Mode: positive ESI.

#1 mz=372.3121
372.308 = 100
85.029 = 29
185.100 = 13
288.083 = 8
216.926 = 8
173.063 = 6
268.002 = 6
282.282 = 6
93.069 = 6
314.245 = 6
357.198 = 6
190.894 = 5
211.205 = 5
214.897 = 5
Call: Ion formula probably C21H42NO4+. A better scan would help confirm this. Retention 4.0 min.

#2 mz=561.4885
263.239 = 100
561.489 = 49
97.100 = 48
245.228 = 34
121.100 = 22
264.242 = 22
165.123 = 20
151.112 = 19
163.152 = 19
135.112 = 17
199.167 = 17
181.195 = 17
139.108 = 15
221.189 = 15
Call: Ion formula probably C36H65O4+. Retention 7.1 min.

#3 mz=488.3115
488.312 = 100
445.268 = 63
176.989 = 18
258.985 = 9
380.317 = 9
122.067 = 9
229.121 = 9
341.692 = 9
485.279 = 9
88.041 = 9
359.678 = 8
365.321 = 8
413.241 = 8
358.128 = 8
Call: Tentatively the lipid LPE O-18:1 (C23H48NO6P, [M+Na]+). Retention 5.7 min.

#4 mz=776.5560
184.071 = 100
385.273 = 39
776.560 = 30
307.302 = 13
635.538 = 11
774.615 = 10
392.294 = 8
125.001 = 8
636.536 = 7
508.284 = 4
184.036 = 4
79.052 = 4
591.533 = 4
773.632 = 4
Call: Composition C45H79NO7P+; not identified further. A better scan would help confirm this. Retention 7.9 min.

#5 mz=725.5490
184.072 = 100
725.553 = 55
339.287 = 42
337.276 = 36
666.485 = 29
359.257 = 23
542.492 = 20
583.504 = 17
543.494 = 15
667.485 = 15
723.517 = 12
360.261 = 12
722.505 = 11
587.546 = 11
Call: No confident formula. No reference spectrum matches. Retention 11.3 min.

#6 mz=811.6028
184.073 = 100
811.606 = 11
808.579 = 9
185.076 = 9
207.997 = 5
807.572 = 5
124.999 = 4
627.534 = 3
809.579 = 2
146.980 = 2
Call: [M+H]+ of PC 38:4, C46H84NO8P. The selected precursor is its M+1 isotope peak. Estimated probability 0.90. Retention 11.9 min.

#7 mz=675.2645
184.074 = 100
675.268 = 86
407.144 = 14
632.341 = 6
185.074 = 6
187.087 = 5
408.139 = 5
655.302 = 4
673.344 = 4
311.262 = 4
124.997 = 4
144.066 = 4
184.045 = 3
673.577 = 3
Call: No confident formula. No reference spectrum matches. Retention 9.0 min.

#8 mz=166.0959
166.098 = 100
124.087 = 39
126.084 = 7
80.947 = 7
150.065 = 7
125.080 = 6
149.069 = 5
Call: Losses from the precursor: NH3 to 149.069. Small ions: 124.087 C6H10N3+. No confident formula. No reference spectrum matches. Retention 11.0 min.

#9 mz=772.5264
184.073 = 100 "C5H15NO4P+"
629.551 = 30
385.275 = 21
772.527 = 20 "C45H75NO7P+ (precursor)"
630.555 = 16
628.539 = 13 "C41H72O4+•"
770.573 = 13
627.536 = 10
185.077 = 10
769.572 = 8
386.274 = 8
768.565 = 7
341.304 = 6 "C21H41O3+"
388.258 = 6 "C20H39NO4P+"
Call: Ion formula probably C45H75NO7P+. Estimated probability 0.82. Retention 10.8 min.

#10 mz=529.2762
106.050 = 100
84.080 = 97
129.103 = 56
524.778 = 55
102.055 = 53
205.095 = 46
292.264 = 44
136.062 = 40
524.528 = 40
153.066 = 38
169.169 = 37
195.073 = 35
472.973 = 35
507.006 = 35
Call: Small ions: 169.169 C10H21N2+, 153.066 C7H9N2O2+, 106.050 C3H8NO3+, 102.055 C4H8NO2+, 84.080 C5H10N+. No confident formula. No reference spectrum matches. Retention 1.9 min.

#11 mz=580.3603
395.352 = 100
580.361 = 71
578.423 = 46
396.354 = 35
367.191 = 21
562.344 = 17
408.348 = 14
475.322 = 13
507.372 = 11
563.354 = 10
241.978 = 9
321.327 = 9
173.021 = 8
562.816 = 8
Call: Likely the lipid LPS 22:1 (C28H54NO9P, [M+H]+). Retention 6.9 min.

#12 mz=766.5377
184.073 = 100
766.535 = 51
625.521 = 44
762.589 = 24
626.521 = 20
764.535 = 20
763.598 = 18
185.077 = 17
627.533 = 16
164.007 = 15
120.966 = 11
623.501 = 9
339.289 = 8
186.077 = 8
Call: Ion formula probably C43H77NO8P+. Retention 12.2 min.

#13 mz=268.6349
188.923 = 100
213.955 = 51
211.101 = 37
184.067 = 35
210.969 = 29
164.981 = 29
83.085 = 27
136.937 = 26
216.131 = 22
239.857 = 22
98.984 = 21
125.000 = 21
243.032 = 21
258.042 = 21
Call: No confident formula. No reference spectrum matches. Retention 4.6 min.

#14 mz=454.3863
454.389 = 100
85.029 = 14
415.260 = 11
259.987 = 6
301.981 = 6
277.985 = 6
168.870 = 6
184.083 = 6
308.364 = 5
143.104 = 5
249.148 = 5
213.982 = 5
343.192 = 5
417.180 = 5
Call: Ion formula probably C27H52NO4+. A better scan would help confirm this. Retention 6.2 min.

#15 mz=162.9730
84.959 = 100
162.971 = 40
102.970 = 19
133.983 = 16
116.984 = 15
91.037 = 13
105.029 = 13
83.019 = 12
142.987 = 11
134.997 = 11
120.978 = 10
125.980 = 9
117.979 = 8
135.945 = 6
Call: Likely inorganic or metal-containing ion. Estimated probability 0.65. Retention 0.8 min.

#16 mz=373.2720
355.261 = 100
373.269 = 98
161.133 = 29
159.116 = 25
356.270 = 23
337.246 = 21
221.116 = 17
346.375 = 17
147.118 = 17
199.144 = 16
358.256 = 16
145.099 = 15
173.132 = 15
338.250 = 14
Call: Losses from the precursor: H2O to 355.261. Tentative formulas, best first: C24H37O3+ 0.77. If C24H37O3+: peaks explained: 355.261 C24H35O2+, 221.116 C13H17O3+, 173.132 C13H17+, 161.133 C12H17+, 159.116 C12H15+. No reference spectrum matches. Retention 2.9 min.

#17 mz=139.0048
79.021 = 100
139.005 = 68 "C3H7O4S+ (precursor)"
125.011 = 22
120.995 = 16 "C3H5O3S+ (loss of H2O)"
84.958 = 15
126.959 = 12
137.004 = 11
115.969 = 11
93.069 = 9
95.010 = 8
98.975 = 8 "H3O4S+ (loss of C3H4)"
136.952 = 6
131.969 = 5
Call: Likely formula C3H6O4S ([M+H]+, ion C3H7O4S+). Estimated probability 0.81. Retention 1.3 min.

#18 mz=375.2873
357.278 = 100 "C24H37O2+ (loss of H2O)"
358.283 = 21
149.133 = 16 "C11H17+"
375.285 = 9 "C24H39O3+ (precursor)"
121.101 = 9 "C9H13+"
119.084 = 8
81.069 = 8 "C6H9+"
175.144 = 8
219.175 = 7
229.131 = 7
229.199 = 7
205.158 = 6 "C14H21O+ (loss of C10H18O2)"
358.239 = 6
339.260 = 5
Call: Ion formula probably C24H39O3+. Estimated probability 0.68. Retention 3.8 min.

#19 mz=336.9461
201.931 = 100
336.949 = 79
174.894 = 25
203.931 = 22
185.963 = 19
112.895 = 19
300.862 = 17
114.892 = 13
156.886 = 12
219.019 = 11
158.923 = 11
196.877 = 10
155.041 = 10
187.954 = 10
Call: Likely inorganic or metal-containing ion. Estimated probability 0.65. Retention 0.3 min.

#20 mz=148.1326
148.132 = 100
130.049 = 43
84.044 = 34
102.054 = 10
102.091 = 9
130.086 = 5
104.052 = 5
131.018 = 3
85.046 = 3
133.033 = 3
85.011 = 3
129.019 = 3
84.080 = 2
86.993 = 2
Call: Losses from the precursor: C2H6O to 102.091. No confident formula. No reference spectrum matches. Retention 0.3 min.

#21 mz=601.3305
341.305 = 100 "C21H41O3+"
342.304 = 28
583.324 = 22 "C27H52O11P+ (loss of H2O)"
584.309 = 10
155.014 = 8
565.313 = 7 "C27H50O10P+ (loss of 2 H2O)"
421.268 = 6 "C21H42O6P+ (loss of C6H12O6)"
565.381 = 5
448.333 = 5
160.058 = 4
457.224 = 4
589.983 = 4
369.199 = 4
258.998 = 4 "C9H8O7P+"
Call: Likely the lipid LPI 18:0 (C27H53O12P, [M+H]+). Estimated probability 0.87. Retention 6.0 min.

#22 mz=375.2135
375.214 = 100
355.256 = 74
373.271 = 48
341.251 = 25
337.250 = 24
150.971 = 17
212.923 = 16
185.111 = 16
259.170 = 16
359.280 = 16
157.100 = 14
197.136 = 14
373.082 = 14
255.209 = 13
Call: Ion formula probably C20H32NaO5+. Some main peaks are unassigned, so the spectrum may be mixed. Retention 3.0 min.

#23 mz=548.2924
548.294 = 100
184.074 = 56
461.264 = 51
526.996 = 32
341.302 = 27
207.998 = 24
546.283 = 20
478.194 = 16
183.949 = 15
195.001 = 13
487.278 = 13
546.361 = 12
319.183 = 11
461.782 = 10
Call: Composition C24H48NNaO9P+; not identified further. A better scan would help confirm this. Retention 5.8 min.

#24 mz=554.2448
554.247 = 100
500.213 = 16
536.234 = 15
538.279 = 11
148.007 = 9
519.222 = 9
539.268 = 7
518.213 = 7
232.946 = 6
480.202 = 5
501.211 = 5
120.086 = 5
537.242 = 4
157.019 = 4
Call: Losses from the precursor: H2O to 536.234, 3 H2O to 500.213. No confident formula. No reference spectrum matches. Retention 2.7 min.

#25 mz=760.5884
184.072 = 100 "C5H15NO4P+"
760.584 = 33 "C42H83NO8P+ (precursor)"
101.070 = 10
757.553 = 5
758.557 = 5
757.606 = 4
756.532 = 3
706.126 = 3
86.097 = 3
146.985 = 3
185.072 = 3
757.849 = 3
163.155 = 2
320.209 = 2
Call: Likely formula C42H82NO8P ([M+H]+, ion C42H83NO8P+). Likely class: Glycerophospholipids. A better scan would help confirm this. Estimated probability 0.88. Retention 13.7 min.

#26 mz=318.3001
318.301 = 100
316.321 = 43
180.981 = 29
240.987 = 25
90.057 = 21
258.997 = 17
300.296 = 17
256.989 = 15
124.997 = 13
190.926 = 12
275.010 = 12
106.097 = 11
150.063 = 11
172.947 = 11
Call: Ion formula probably C18H40NO3+. Some main peaks are unassigned, so the spectrum may be mixed. Retention 3.7 min.

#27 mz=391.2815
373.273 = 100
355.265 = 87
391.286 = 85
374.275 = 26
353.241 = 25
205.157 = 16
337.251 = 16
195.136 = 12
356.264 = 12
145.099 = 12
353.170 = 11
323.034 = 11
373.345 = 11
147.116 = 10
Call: Small ions: 147.116 C11H15+. No confident formula. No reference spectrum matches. Retention 3.0 min.

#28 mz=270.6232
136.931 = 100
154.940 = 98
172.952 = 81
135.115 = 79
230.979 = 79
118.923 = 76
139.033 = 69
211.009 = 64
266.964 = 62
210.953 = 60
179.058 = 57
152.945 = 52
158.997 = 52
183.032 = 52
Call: Likely inorganic or metal-containing ion. Estimated probability 0.65. Retention 4.0 min.

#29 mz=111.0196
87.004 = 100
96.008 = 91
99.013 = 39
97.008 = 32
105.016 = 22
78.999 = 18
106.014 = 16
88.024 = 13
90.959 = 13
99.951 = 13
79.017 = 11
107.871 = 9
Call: Small ions: 96.008 C4H2NO2+. No confident formula. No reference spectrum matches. Retention 7.0 min.

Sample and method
Species: Mus musculus
MS platform: maXis
Preparation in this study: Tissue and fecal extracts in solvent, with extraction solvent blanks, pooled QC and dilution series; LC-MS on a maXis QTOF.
Dataset: CalTech murine model autism study
Tags: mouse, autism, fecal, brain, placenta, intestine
